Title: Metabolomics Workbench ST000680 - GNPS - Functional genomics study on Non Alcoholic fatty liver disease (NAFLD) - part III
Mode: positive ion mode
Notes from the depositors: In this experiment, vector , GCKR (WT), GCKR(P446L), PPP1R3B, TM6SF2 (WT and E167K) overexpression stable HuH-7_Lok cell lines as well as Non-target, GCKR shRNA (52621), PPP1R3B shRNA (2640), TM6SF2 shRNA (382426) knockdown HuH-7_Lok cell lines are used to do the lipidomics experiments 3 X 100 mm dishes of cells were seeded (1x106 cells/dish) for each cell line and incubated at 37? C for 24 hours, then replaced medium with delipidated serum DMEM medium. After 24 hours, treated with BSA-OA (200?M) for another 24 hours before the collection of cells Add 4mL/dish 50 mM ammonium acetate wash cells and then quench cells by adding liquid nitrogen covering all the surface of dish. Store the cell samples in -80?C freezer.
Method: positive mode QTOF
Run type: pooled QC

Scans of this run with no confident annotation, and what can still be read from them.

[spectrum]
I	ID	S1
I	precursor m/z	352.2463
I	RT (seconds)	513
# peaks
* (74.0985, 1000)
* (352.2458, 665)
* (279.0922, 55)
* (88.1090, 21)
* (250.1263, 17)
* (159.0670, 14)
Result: The ion is C20H34NO4+. A better scan would help confirm this.

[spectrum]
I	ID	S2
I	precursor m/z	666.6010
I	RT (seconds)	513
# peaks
* (631.5644, 1000) C41H75O4+ loss of H2O + NH3
* (666.6022, 392) C41H80NO5+ (precursor)
* (367.3233, 117)
* (339.2854, 100)
* (369.3359, 57) C23H45O3+
* (337.2745, 32)
* (648.6265, 32)
* (341.3044, 29)
* (365.3116, 28)
* (649.5929, 24)
* (610.4004, 20)
* (554.3422, 19)
* (630.6042, 17)
* (631.6343, 15)
* (607.6165, 15)
* (649.5686, 14)
* (498.2771, 13)
* (59.0639, 13)
Result: C41H80NO5+; most likely C41H76O5 as [M+NH4]+. No structure assigned. Likely class: Glycerolipids. A better scan would help confirm this.

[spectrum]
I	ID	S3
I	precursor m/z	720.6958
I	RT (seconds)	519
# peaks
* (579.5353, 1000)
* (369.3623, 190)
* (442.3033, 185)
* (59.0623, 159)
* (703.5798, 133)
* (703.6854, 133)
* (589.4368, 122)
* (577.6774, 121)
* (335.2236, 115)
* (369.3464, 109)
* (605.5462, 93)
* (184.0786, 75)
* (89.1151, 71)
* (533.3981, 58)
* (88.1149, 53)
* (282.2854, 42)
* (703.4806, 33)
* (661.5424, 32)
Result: Best ion formula, uncertain: C48H91NNaO+. A better scan would help confirm this.

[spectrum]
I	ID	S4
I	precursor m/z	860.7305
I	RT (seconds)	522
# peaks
* (825.6931, 1000) C53H93O6+ loss of H2O + NH3
* (860.7197, 639)
* (547.4708, 117) C35H63O4+
* (597.4938, 109)
* (807.6753, 56)
* (545.4474, 55)
* (571.4636, 27)
* (522.4453, 18)
* (549.4869, 18)
* (261.2193, 18)
* (523.4326, 16)
* (756.5695, 15)
* (842.7133, 14)
* (615.5114, 14)
* (599.5179, 11)
* (523.4584, 11)
* (655.5678, 11)
* (843.6375, 11)
Result: C53H98NO7+; most likely C53H94O7 as [M+NH4]+. No structure assigned.

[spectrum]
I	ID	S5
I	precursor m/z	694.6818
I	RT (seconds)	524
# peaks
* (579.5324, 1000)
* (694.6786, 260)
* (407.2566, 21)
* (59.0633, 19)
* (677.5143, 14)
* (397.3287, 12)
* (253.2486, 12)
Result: Reads as inorganic or metal-containing ion.

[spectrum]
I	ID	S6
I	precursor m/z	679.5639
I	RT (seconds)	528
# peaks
* (369.3495, 1000) C27H45+
* (679.5618, 564) C45H75O4+ (precursor)
* (662.4482, 246)
* (311.2171, 139)
* (293.2035, 117)
* (644.5687, 108)
* (293.2209, 97)
* (663.4396, 93)
* (661.5613, 87)
* (662.6299, 65)
* (59.0625, 62)
* (292.2316, 54)
* (133.0956, 44)
* (623.3589, 42)
* (581.5135, 41)
* (511.2328, 34)
* (511.2637, 34)
* (644.6027, 32)
Result: Best ion formula, uncertain: C45H75O4+. Likely class: Steroids and steroid derivatives.

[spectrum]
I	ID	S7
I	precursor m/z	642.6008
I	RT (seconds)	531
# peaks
* (607.5628, 1000) C39H75O4+ loss of H2O + NH3
* (341.3029, 276) C21H41O3+
* (642.6062, 252) C39H80NO5+ (precursor)
* (625.5824, 38)
* (369.3277, 24)
Result: Best ion formula, uncertain: C39H80NO5+.

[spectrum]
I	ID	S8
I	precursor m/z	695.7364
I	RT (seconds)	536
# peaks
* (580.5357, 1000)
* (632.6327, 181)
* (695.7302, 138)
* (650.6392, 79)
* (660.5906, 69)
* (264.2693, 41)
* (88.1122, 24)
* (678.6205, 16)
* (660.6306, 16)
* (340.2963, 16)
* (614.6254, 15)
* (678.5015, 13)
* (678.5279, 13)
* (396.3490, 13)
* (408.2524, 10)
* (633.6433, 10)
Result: Reads as inorganic or metal-containing ion.

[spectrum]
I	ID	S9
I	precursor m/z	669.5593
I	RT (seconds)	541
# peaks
* (669.5582, 1000) C47H73O2+ (precursor)
* (369.3499, 577) C27H45+
* (301.2168, 74) C20H29O2+
* (367.3321, 33)
* (161.1337, 28)
* (175.1469, 26) C13H19+
* (634.5958, 24)
* (283.2206, 23)
* (273.2587, 23)
* (243.2092, 23)
* (219.2168, 20)
* (149.1350, 19)
* (147.1168, 18)
* (259.2453, 16)
* (609.1796, 14)
* (217.1941, 12)
* (135.1156, 12)
* (203.1796, 12)
Result: Tentatively CC(C=CC1=C(C)CCCC1(C)C)=CC=CC(C)=CC(=O)OC1CCC2(C)C(=CCC3C2CCC2(C)C(C(C)CCCC(C)C)CCC32)C1 or a related isomer (C47H72O2, [M+H]+).
Possible structures for C47H72O2 [M+H]+ (probability): CC(C=CC1=C(C)CCCC1(C)C)=CC=CC(C)=CC(=O)OC1CCC2(C)C(=CCC3C2CCC2(C)C(C(C)CCCC(C)C)CCC32)C1: 0.26; CC(C=CC1=C(C)CCCC1(C)C)=CC=CC(C)=CC(=O)OC1CCC2(C)C(=CCC3C4CC(C(C)CCCC(C)C)CC4(C)CCC32)C1: 0.11; not listed: 0.63

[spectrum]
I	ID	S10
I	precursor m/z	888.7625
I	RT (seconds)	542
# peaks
* (853.7225, 1000) C55H97O6+ loss of H2O + NH3
* (888.7597, 335) C55H102NO7+ (precursor)
* (597.4835, 166)
* (575.5001, 107) C37H67O4+
* (573.4855, 73) C37H65O4+
* (835.7075, 46)
* (261.2202, 34)
* (599.5011, 33)
* (571.4673, 21)
* (870.7463, 13)
* (741.6042, 11)
Result: C55H102NO7+; most likely C55H98O7 as [M+NH4]+. No structure assigned.

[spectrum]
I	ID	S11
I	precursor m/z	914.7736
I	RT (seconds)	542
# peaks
* (879.7384, 1000) C57H99O6+ loss of H2O + NH3
* (914.7717, 443) C57H104NO7+ (precursor)
* (597.4836, 132) C39H65O4+
* (599.5026, 94) C39H67O4+
* (601.5141, 75)
* (861.7256, 29)
* (261.2209, 17)
* (576.5092, 13)
* (577.5019, 13)
* (575.5038, 10)
Result: Best ion formula, uncertain: C57H104NO7+.

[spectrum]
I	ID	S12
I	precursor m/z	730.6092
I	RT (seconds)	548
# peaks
* (369.3501, 1000) C27H45+
* (730.6066, 402) C49H80NO3+ (precursor)
* (695.5714, 180) C49H75O2+ loss of H2O + NH3
* (327.2346, 38)
* (161.1305, 36)
* (147.1163, 33)
* (712.6014, 26)
* (243.2134, 26)
* (175.1474, 24)
* (368.1899, 23)
* (247.2443, 21)
* (215.1817, 18)
* (233.2245, 18)
* (229.1973, 18)
* (259.2432, 16)
* (257.2258, 16)
* (189.1601, 15)
* (287.2672, 15)
Result: Probably CE 22:6;O, C49H76O3, as [M+NH4]+.

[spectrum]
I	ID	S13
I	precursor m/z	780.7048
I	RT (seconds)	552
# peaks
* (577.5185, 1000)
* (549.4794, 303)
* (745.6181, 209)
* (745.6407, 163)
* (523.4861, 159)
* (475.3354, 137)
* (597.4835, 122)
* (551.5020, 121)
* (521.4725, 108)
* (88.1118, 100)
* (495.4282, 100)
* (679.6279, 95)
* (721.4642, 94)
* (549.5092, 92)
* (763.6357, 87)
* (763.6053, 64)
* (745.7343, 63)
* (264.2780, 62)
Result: Best ion formula, uncertain: C48H94NO6+.

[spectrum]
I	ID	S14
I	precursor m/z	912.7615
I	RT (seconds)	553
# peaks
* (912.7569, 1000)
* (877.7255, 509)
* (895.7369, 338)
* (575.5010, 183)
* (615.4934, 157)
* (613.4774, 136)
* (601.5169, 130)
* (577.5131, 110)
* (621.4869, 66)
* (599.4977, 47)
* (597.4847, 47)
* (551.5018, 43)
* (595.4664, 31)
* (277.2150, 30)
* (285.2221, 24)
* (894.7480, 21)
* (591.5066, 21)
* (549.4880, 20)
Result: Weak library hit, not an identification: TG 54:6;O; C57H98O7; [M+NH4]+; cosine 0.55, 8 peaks. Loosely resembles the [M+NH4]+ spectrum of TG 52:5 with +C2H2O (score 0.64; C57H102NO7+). No confident formula. Neutral losses: NH3 to 895.7369, H2O + NH3 to 877.7255.

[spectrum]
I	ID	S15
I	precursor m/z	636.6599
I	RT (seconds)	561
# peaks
* (636.6611, 1000) C42H86NO2+ (precursor)
* (618.6526, 224) C42H84NO+ loss of H2O
* (268.2982, 159) C18H38N+
* (619.6344, 143) C42H83O2+ loss of NH3
* (368.3873, 78) C24H50NO+
* (286.3150, 32)
* (619.4346, 26)
* (618.6078, 17)
* (601.6088, 16)
* (267.1964, 16)
* (337.2860, 12)
* (587.5620, 9)
* (601.5827, 7)
* (341.1039, 6)
* (264.2674, 6)
* (619.4904, 5)
* (616.6622, 5)
* (88.1129, 5)
Result: Tentatively N-[(2S,3R)-3-hydroxyoctadecan-2-yl]tetracosanamide, CCCCCCCCCCCCCCCCCCCCCCCC(=O)NC(C)C(O)CCCCCCCCCCCCCCC or a related isomer (C42H85NO2, [M+H]+).
Possible structures for C42H85NO2 [M+H]+ (probability): N-[(2S,3R)-3-hydroxyoctadecan-2-yl]tetracosanamide, CCCCCCCCCCCCCCCCCCCCCCCC(=O)NC(C)C(O)CCCCCCCCCCCCCCC: 0.51; N-(1-hydroxyoctadecan-2-yl)tetracosanamide, CCCCCCCCCCCCCCCCCCCCCCCC(=O)NC(CO)CCCCCCCCCCCCCCCC: 0.05; not listed: 0.44

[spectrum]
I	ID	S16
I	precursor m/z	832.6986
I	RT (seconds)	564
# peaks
* (832.6994, 1000) C51H94NO7+ (precursor)
* (521.4543, 266) C33H61O4+
* (523.4655, 125)
* (815.6753, 99) C51H91O7+ loss of NH3
* (549.4781, 91)
* (601.5164, 89) C39H69O4+
* (575.5068, 68)
* (355.0694, 45)
* (603.5259, 42)
* (573.4897, 36) C37H65O4+
* (88.1135, 25)
* (547.4622, 15)
* (649.5146, 14)
* (533.4180, 14) C33H57O5+
* (773.5126, 12)
* (577.5250, 12)
* (281.0563, 11)
* (577.5065, 10)
Result: Best ion formula, uncertain: C51H94NO7+. A better scan would help confirm this.

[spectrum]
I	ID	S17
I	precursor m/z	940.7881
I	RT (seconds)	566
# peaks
* (905.7564, 1000) C59H101O6+ loss of H2O + NH3
* (940.7899, 921) C59H106NO7+ (precursor)
* (603.5321, 526) C39H71O4+
* (623.5018, 135) C41H67O4+
* (577.5175, 87) C37H69O4+
* (285.2220, 52) C20H29O+
* (649.5104, 38)
* (621.4840, 35)
* (625.5206, 32)
* (923.7631, 26)
* (601.5157, 22)
* (339.2897, 20)
* (605.5513, 18)
* (641.5170, 17)
* (267.2090, 17)
* (922.7717, 14)
* (887.7616, 13)
* (311.2360, 12)
Result: Best ion formula, uncertain: C59H106NO7+.

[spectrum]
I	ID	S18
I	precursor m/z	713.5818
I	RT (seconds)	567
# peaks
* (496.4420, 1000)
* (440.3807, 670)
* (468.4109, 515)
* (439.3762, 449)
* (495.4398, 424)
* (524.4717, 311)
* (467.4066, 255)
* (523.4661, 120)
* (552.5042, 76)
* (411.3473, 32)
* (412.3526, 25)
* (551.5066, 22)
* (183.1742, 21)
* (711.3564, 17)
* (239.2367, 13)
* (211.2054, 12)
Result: The ion is C47H78NaO3+. Another ion of the same compound would help confirm this. Some main peaks are unassigned, so the spectrum may be mixed.

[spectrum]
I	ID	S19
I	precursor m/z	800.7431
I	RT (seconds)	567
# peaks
* (782.7402, 1000) C52H96NO3+ loss of H2O
* (718.6065, 322)
* (264.2677, 166) C18H34N+
* (502.5042, 135)
* (599.5057, 110)
* (520.5139, 92)
* (543.4553, 81)
* (577.5089, 74)
* (184.0744, 70) C12H10NO+
* (479.4123, 64)
* (561.4860, 63) C36H65O4+
* (502.4808, 55) C30H64NO4+
* (505.4263, 50) C32H57O4+
* (503.4030, 50)
* (782.6730, 47)
* (718.5697, 41)
* (393.2943, 39)
* (236.2372, 39)
Result: C52H98NO4+; most likely C52H97NO4 as [M+H]+. No structure assigned. A better scan would help confirm this.
Possible structures for C52H97NO4 [M+H]+ (probability): CCCCCC=CCC=CCCCCCCCC(=O)OCC(NC(=O)CCCCCCCCCCCCCCC)C(O)C=CCCCCCCCCCCCCC (in silico): 0.06; not listed: 0.94

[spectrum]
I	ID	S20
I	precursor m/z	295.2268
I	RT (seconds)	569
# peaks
* (277.2157, 1000) C18H29O2+ loss of H2O
* (295.2229, 421) C18H31O3+ (precursor)
* (179.1447, 355)
* (133.1023, 102)
* (151.1138, 97)
* (235.1648, 88)
* (135.1177, 87)
* (259.2126, 82)
* (161.1376, 73)
* (121.1046, 70)
* (119.0858, 62) C9H11+
* (222.1190, 61)
* (67.0561, 47)
* (93.0691, 46) C7H9+
* (81.0720, 46)
* (71.0869, 45)
* (107.0869, 43)
* (241.1924, 39)
Result: A weak lead: FA 18:3;O, C18H30O3, [M+H]+.

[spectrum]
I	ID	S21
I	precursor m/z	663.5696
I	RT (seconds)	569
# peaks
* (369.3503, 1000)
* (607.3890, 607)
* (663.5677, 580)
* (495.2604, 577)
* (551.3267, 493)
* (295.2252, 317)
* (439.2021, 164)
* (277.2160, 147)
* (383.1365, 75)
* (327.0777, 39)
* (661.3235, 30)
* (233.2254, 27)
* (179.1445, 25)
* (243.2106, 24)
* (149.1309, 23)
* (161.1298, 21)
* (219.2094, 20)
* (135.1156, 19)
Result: C45H75O3+; most likely C45H74O3 as [M+H]+. No structure assigned.

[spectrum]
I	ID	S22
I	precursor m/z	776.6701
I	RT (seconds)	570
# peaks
* (776.6732, 1000) C48H90NO6+ (precursor)
* (575.5101, 128)
* (479.4087, 102) C30H55O4+
* (481.4224, 71) C30H57O4+
* (519.4371, 54) C33H59O4+
* (559.4648, 51)
* (477.3916, 41) C30H53O4+
* (759.6419, 36)
* (601.5175, 33) C39H69O4+
* (505.4193, 25)
* (716.4559, 24)
* (517.4330, 24)
* (517.4126, 21) C32H55NO4+•
* (503.4078, 16) C32H55O4+
* (589.5166, 15) C38H69O4+
* (741.6401, 14) C48H85O5+ loss of H2O + NH3
* (493.4356, 14)
* (522.5252, 13) C34H68NO2+
Result: The ion is C48H90NO6+. Likely class: Glycerolipids. A better scan would help confirm this.

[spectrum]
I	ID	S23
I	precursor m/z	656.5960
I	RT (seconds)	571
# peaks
* (369.3515, 1000) C27H45+
* (656.5958, 374) C43H78NO3+ (precursor)
* (639.5718, 151) C43H75O3+ loss of NH3
* (439.3721, 59)
* (309.0426, 36)
* (579.3404, 32)
* (243.2090, 31)
* (271.2227, 25)
* (639.4803, 25)
* (271.2309, 25)
* (383.3188, 25)
* (281.0235, 24)
* (189.1611, 23)
* (229.1957, 23)
* (161.1357, 22)
* (411.3522, 20)
* (287.2758, 20)
* (147.1144, 19)
Result: C43H78NO3+; most likely C43H74O3 as [M+NH4]+. No structure assigned.

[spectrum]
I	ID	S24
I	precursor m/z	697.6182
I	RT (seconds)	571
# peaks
* (697.6252, 1000) C45H81N2O3+ (precursor)
* (582.5502, 192) C39H70N2O+•
* (59.0659, 126)
* (514.4627, 52) C34H60NO2+
* (580.5275, 36)
* (662.6542, 19)
* (59.0733, 17)
* (433.3597, 16)
Result: Best ion formula, uncertain: C45H81N2O3+. Another ion of the same compound would help confirm this.

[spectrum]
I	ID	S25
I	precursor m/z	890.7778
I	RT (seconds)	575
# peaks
* (591.4971, 1000) C37H67O5+
* (617.5116, 703) C39H69O5+
* (873.7440, 496)
* (577.5172, 491) C37H69O4+
* (603.5301, 346)
* (545.4545, 158) C35H61O4+
* (571.4699, 125)
* (569.4521, 95)
* (575.5033, 78) C37H67O4+
* (593.5084, 67)
* (595.4700, 66)
* (855.7404, 53) C55H99O6+ loss of H2O + NH3
* (589.4802, 52) C37H65O5+
* (597.4867, 33)
* (619.4708, 31)
* (593.4545, 30)
* (623.5030, 29)
* (645.4831, 27)
Result: Best ion formula, uncertain: C55H104NO7+.
